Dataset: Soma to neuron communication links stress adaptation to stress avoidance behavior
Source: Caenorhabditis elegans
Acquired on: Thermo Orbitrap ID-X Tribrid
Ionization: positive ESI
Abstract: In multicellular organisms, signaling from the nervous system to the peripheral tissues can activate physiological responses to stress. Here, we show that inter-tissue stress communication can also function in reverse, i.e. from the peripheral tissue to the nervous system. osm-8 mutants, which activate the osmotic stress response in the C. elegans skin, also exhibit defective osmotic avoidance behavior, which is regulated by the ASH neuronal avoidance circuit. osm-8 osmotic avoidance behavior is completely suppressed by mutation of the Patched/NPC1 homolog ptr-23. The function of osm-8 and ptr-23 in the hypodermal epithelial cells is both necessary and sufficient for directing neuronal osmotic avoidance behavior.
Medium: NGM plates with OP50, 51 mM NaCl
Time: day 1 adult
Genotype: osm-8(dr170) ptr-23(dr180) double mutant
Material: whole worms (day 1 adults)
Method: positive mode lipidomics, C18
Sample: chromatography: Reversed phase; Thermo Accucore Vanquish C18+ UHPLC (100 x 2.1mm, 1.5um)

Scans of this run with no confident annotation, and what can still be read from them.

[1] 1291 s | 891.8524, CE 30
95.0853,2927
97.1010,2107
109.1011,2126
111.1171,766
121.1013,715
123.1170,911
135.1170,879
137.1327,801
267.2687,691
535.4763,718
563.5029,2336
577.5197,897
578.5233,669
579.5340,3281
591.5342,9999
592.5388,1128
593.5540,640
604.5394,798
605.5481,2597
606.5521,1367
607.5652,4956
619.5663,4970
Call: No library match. No formula scored well. Fragments with one fitting formula: 135.1170 C10H15+, 123.1170 C9H15+, 121.1013 C9H13+, 111.1171 C8H15+, 109.1011 C8H13+, 97.1010 C7H13+, 95.0853 C7H11+. The spectrum may be mixed.

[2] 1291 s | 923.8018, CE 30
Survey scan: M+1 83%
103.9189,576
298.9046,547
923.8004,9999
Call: Composition C58H108NaO6+; not identified further. This ion alone may not settle the call.

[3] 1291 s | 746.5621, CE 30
89.0595,9999 <C4H9O2+>
133.0861,8730 <C6H13O3+>
177.1110,2583 <C8H17O4+>
734.4510,2170
Call: Ion C37H80NO13+, likely [M+NH4]+ of C37H76O13; structure open. Estimated probability 0.87.
Ranked candidates for C37H76O13 [M+NH4]+: CCCCCCCCCCCCCOCCOCCOCCOCCOCCOCCOCCOCCOCCOCCOCCOCCO: 46%; CC(C)CCCCCCCCCCOCCOCCOCCOCCOCCOCCOCCOCCOCCOCCOCCOCCO: 4%; not listed: 50%

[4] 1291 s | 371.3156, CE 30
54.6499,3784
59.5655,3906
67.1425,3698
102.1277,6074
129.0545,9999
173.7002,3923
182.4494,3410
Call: Composition C22H43O4+; not identified further. A better scan would help confirm this. Much of the strong signal is not assigned to this ion. The spectrum may be mixed.

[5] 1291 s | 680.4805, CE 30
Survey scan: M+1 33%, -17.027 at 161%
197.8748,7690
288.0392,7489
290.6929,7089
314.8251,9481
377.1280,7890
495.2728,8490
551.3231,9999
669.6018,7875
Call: Composition C42H67NO4P+; not identified further. This ion alone may not settle the call. Much of the strong signal is not assigned to this ion.

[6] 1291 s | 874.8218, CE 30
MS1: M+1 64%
95.0853,1119 <C7H11+>
97.1010,573 <C7H13+>
109.1009,692 <C8H13+>
111.1166,248
121.1009,612 <C9H13+>
123.1166,238
135.1167,656 <C10H15+>
149.1323,391
265.2522,557 <C18H33O+>
268.2997,1029 <C18H38N+>
353.2678,265
589.5185,9999 <C38H69O4+>
590.5217,703
Call: Best ion formula, uncertain: C56H108NO5+.

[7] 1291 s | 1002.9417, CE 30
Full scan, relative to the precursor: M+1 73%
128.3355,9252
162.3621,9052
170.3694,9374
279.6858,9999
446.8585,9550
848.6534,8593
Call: Best ion formula, uncertain: C64H124NO6+. A better scan would help confirm this. Much of the strong signal is not assigned to this ion.

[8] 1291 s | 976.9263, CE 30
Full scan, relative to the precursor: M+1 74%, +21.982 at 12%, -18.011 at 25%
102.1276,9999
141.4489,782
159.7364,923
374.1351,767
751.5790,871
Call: Best ion formula, uncertain: C62H122NO6+. Estimated probability 0.62.

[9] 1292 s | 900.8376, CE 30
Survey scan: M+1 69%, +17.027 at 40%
95.0850,1382 <C7H11+>
97.1008,601 <C7H13+>
107.0856,391
109.1013,1080 <C8H13+>
121.1015,888 <C9H13+>
123.1169,539 <C9H15+>
129.0578,248
135.1171,633 <C10H15+>
149.1331,262
163.1483,419 <C12H19+>
263.2379,410
268.3018,739
587.5037,390
589.5241,995
601.5261,328
603.5391,715
615.5344,9999 <C40H71O4+>
616.5402,1103
Call: Best ion formula, uncertain: C58H110NO5+.

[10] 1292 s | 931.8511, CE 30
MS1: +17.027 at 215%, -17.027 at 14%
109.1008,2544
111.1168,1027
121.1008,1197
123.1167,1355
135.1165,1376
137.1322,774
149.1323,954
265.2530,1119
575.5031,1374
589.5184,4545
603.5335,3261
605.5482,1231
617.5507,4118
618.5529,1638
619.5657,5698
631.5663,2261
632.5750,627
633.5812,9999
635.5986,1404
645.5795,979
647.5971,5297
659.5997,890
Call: Best ion formula, uncertain: C59H112NO6+.

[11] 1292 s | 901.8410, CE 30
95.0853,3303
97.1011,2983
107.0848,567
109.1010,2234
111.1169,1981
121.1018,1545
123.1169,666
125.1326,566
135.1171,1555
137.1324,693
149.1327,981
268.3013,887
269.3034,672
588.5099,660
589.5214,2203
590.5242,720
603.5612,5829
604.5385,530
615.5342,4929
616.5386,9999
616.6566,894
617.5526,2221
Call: Best ion formula, uncertain: C58H110NO5+. What was isolated is the M+1 isotope of that ion.

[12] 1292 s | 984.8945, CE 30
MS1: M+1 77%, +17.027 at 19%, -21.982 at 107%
107.0855,1144 <C8H11+>
109.1015,3086 <C8H13+>
111.1166,971 <C8H15+>
121.1015,2279 <C9H13+>
123.1171,1478 <C9H15+>
133.1010,799 <C10H13+>
135.1171,1581 <C10H15+>
137.1321,859 <C10H17+>
147.1169,1084 <C11H15+>
149.1326,1639 <C11H17+>
163.1487,1506 <C12H19+>
265.2525,1210 <C18H33O+>
289.2527,3134 <C20H33O+>
627.5336,8817 <C41H71O4+>
659.5977,2059 <C43H79O4+>
661.6143,9999
662.6257,823
664.6351,1028
685.6130,8251 <C45H81O4+>
687.6313,1815
Call: Composition C63H118NO6+; not identified further. Estimated probability 0.99.

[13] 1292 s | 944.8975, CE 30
107.0852,219
109.1009,954 <C8H13+>
111.1166,299
121.1009,581 <C9H13+>
123.1166,511 <C9H15+>
135.1167,633 <C10H15+>
137.1319,207
149.1323,406 <C11H17+>
261.2569,398
279.2682,685 <C19H35O+>
353.3050,352
603.5349,459 <C39H71O4+>
631.5656,9999 <C41H75O4+>
632.5689,1194
647.5974,240
659.5974,605 <C43H79O4+>
Call: Ion C61H118NO5+, likely [M+NH4]+ of C61H114O5; structure open. Class: Glycerolipids. A better scan would help confirm this. Estimated probability 0.80. The spectrum may be mixed.

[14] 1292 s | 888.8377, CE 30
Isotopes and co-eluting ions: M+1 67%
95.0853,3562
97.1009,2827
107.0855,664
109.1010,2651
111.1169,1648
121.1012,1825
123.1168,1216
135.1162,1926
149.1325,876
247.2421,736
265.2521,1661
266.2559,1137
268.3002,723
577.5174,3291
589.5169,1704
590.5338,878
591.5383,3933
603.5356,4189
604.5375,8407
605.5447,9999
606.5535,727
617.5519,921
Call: Best ion formula, uncertain: C57H110NO5+.

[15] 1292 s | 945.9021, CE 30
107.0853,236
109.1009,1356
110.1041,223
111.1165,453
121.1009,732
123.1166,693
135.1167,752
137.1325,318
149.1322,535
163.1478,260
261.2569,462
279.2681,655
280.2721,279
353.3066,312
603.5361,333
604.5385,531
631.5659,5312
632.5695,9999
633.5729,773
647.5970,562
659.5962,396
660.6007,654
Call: Best ion formula, uncertain: C61H118NO5+. What was isolated is the M+1 isotope of that ion. The spectrum may be mixed.

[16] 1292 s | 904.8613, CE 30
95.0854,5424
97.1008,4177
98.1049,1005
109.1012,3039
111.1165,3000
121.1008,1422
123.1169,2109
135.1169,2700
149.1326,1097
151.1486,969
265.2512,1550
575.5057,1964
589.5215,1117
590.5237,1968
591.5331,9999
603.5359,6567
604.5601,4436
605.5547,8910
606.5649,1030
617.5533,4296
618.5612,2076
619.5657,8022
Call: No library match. No formula scored well. Fragments with one fitting formula: 149.1326 C11H17+, 135.1169 C10H15+, 123.1169 C9H15+, 121.1008 C9H13+, 111.1165 C8H15+, 109.1012 C8H13+, 97.1008 C7H13+, 95.0854 C7H11+. The spectrum may be mixed.

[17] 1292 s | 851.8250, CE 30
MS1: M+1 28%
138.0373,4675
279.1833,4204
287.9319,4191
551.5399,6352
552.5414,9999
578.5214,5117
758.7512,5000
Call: Best ion formula, uncertain: C54H108NO5+. What was isolated is the M+1 isotope of that ion.

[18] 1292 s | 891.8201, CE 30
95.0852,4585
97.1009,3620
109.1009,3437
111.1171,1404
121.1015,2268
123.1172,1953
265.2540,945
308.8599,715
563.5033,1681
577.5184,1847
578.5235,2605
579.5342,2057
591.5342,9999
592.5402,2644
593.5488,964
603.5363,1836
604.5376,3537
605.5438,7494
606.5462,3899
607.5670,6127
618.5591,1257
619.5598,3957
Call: Best ion formula, uncertain: C56H108NO6+. What was isolated is the M+1 isotope of that ion. Estimated probability 0.79. The spectrum may be mixed.

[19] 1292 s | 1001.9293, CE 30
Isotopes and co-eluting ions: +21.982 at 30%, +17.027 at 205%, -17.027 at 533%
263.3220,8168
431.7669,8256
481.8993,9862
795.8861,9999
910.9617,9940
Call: Best ion formula, uncertain: C64H122NO6+. What was isolated is the M+1 isotope of that ion.

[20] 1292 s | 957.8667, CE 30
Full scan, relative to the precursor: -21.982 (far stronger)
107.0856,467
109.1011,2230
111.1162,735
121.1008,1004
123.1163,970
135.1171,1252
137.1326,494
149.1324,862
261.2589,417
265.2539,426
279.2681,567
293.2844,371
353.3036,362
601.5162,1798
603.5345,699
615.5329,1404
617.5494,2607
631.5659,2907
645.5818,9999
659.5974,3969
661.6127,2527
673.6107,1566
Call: Best ion formula, uncertain: C61H114NO6+.

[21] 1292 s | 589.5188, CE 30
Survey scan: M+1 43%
67.0542,1727 <C5H7+>
69.0699,3130 <C5H9+>
71.0852,850 <C5H11+>
81.0698,3244 <C6H9+>
83.0856,3405 <C6H11+>
95.0854,3252 <C7H11+>
97.1010,3232 <C7H13+>
109.1008,2447 <C8H13+>
111.1176,834
121.1011,2003 <C9H13+>
135.1169,2307 <C10H15+>
149.1322,1422 <C11H17+>
179.8569,837
470.2325,859
508.2062,970
589.5199,9999 <C38H69O4+ (precursor)>
Call: Best ion formula, uncertain: C38H69O4+. Estimated probability 0.89.

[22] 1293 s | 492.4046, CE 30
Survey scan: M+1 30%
102.1276,9999 <C6H16N+>
Call: Best ion formula, uncertain: C30H54NO4+. Estimated probability 0.72.
